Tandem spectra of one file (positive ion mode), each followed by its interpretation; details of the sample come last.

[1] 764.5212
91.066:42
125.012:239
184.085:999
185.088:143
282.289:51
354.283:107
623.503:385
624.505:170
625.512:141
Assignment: C43H75NO8P+; most likely C43H74NO8P as [M+H]+. No structure assigned. A better scan would help confirm this. RT = 7.9 min.
Assigned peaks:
  354.283: C24H36NO+

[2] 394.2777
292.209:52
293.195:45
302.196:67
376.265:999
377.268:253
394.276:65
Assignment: Mass differences fit H2O to 376.265. Candidate ion formulas, none certain: C19H41NO5P+ (77% of fragment height). RT = 2.8 min

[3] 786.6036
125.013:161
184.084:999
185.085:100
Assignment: Best ion formula, uncertain: C44H85NO8P+. RT = 8.0 min

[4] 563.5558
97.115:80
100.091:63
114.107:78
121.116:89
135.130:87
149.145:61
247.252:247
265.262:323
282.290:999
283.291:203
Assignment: Candidate ion formulas, none certain: C36H71N2O2+ (41% of fragment height). RT = 5.4 min

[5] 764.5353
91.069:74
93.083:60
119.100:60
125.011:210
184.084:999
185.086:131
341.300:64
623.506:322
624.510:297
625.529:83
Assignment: Best ion formula, uncertain: C43H75NO8P+. RT = 8.3 min

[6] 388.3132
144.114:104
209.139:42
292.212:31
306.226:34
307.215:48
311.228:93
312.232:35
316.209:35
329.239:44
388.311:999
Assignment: Mass differences fit C3H9N to 329.239. RT = 3.0 min

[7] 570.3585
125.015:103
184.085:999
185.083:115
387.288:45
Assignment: Candidate ion formulas, none certain: C30H53NO7P+ (88% of fragment height). Top candidate: [M+H]+ of C30H52NO7P. RT = 3.4 min

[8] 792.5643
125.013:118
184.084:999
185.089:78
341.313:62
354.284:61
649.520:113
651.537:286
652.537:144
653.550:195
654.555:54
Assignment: Best ion formula, uncertain: C45H79NO8P+. RT = 7.4 min.
Assigned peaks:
  651.537: C43H71O4+ (C2H8NO4P lost)

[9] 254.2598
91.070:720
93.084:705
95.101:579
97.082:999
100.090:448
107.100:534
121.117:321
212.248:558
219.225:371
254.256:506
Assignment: Mass differences fit C2H2O to 212.248. RT = 4.5 min

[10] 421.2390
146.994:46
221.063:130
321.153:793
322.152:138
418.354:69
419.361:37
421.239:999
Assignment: Candidate ion formulas, none certain: C19H37N2O6S+ (79% of fragment height). RT = 3.9 min

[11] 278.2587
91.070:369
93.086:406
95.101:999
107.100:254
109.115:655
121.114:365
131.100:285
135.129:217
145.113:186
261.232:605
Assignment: Mass differences fit NH3 to 261.232. RT = 3.0 min

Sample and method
Organism or sample type: Mus musculus
MS platform: micrOTOF-Q II
Study design: Hearts of C3H/HeJ mice infected with Trypanosoma cruzi were extracted into aqueous and organic fractions and profiled by LC-MS to study determinants of Chagas disease progression. Samples cover different infection durations and extract types, plus QC, blanks and check mixes.
Preparation in this study: Heart tissue extracted into aqueous and organic phases; analysed by LC-MS on a micrOTOF-Q II.
Treatment: infected with Trypanosoma cruzi
Strain: C3H/HeJ
Material: heart tissue
Extract: organic
Data set: Determinants of Chagas disease progression
